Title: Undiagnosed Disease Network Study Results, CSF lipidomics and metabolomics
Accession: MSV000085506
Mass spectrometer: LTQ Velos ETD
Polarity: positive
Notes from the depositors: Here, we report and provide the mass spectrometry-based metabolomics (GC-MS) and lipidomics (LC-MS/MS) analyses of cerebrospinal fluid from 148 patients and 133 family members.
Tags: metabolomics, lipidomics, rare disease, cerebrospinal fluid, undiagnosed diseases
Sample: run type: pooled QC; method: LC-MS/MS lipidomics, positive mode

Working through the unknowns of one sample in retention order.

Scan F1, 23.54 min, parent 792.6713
250.2534 , 115 = C17H32N+
262.2534 , 999 = C18H32N+
264.2689 , 82 = C18H34N+
280.2640 , 113 = C18H34NO+
368.3893 , 27
612.6083 , 31
614.6246 , 49 = C42H80NO+
630.6193 , 40
ID: A weak lead: HexCer 42:2;O2, C48H91NO8, [M+H-H2O]+.

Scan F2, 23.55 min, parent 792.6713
262.2879 , 414
264.2750 , 28
368.4123 , 25
600.7127 , 36
612.6205 , 999 = C43H80O+•
613.2439 , 23
614.6401 , 115
630.6636 , 363
ID: A weak lead: HexCer 42:2;O2, C48H91NO8, [M+H-H2O]+. A better scan would help confirm this.

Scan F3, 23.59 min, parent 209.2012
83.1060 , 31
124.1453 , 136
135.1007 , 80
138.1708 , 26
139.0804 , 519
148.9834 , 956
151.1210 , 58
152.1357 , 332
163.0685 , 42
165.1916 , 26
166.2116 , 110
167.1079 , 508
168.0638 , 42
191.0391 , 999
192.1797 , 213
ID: Composition C13H25N2+; not identified further. A better scan would help confirm this. Much of the strong signal is not assigned to this ion.

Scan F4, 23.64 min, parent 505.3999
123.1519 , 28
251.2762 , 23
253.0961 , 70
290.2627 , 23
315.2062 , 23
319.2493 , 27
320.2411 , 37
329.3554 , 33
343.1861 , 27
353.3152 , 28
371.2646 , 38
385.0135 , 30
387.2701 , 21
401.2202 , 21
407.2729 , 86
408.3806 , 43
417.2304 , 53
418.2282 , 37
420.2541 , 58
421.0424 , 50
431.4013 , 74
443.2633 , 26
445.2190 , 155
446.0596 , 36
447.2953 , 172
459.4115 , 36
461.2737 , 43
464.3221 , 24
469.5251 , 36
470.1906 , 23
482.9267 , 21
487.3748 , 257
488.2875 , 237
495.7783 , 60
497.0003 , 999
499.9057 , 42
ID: Best ion formula, uncertain: C30H53N2O4+. A better scan would help confirm this. Much of the strong signal is not assigned to this ion.

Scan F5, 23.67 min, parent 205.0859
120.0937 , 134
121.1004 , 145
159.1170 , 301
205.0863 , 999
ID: Composition C12H13O3+; not identified further. A better scan would help confirm this.

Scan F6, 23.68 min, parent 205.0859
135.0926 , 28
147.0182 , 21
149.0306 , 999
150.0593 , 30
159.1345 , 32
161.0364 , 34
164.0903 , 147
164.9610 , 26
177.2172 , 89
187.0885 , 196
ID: Composition C12H13O3+; not identified further. A better scan would help confirm this. Much of the strong signal is not assigned to this ion.

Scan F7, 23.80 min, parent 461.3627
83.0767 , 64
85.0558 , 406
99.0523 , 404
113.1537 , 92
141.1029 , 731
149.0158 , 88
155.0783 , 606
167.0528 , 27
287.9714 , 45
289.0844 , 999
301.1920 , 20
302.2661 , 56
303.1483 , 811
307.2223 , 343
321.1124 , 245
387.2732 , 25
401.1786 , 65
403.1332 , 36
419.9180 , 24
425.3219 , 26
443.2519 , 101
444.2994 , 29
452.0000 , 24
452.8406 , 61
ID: Composition C29H49O4+; not identified further. A better scan would help confirm this. Much of the strong signal is not assigned to this ion.

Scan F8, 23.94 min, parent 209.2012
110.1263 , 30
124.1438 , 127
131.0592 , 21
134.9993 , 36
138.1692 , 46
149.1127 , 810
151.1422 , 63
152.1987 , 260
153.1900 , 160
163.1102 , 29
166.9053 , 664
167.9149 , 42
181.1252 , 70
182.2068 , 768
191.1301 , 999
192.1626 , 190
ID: Composition C13H25N2+; not identified further. A better scan would help confirm this. Much of the strong signal is not assigned to this ion.

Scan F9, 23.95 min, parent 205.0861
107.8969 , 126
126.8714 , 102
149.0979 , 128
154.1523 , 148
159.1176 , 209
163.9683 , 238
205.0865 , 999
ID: Best ion formula, uncertain: C12H13O3+. A better scan would help confirm this.

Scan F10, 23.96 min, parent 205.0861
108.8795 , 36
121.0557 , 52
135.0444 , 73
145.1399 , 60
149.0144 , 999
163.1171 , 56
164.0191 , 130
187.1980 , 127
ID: Composition C12H13O3+; not identified further. A better scan would help confirm this. Much of the strong signal is not assigned to this ion.

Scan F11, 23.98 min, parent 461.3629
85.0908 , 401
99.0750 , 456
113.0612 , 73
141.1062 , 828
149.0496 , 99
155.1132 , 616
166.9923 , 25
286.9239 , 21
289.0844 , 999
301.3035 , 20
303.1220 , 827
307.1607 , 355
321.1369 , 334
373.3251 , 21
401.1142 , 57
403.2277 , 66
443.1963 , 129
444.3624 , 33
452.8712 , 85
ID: Composition C29H49O4+; not identified further. A better scan would help confirm this. Much of the strong signal is not assigned to this ion.

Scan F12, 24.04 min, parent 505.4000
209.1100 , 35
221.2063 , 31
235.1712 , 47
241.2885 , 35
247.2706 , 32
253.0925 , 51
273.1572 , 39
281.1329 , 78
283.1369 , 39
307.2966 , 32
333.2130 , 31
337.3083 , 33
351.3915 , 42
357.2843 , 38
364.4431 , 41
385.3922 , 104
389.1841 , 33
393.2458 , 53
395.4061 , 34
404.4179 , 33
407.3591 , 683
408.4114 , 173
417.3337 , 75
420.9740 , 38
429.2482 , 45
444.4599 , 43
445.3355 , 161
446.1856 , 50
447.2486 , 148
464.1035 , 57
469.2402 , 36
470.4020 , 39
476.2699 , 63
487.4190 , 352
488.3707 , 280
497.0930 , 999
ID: Best ion formula, uncertain: C30H53N2O4+. A better scan would help confirm this.

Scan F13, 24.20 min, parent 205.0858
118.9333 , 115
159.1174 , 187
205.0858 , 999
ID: Composition C12H13O3+; not identified further. A better scan would help confirm this.

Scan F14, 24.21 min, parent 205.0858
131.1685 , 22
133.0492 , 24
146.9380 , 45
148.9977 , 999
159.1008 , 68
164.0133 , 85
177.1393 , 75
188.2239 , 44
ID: Best ion formula, uncertain: C12H13O3+. A better scan would help confirm this. Much of the strong signal is not assigned to this ion.

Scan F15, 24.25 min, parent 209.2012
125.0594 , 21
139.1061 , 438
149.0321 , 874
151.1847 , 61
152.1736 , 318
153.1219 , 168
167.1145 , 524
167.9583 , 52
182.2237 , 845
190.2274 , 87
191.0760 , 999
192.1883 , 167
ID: Composition C13H25N2+; not identified further. A better scan would help confirm this. Much of the strong signal is not assigned to this ion.
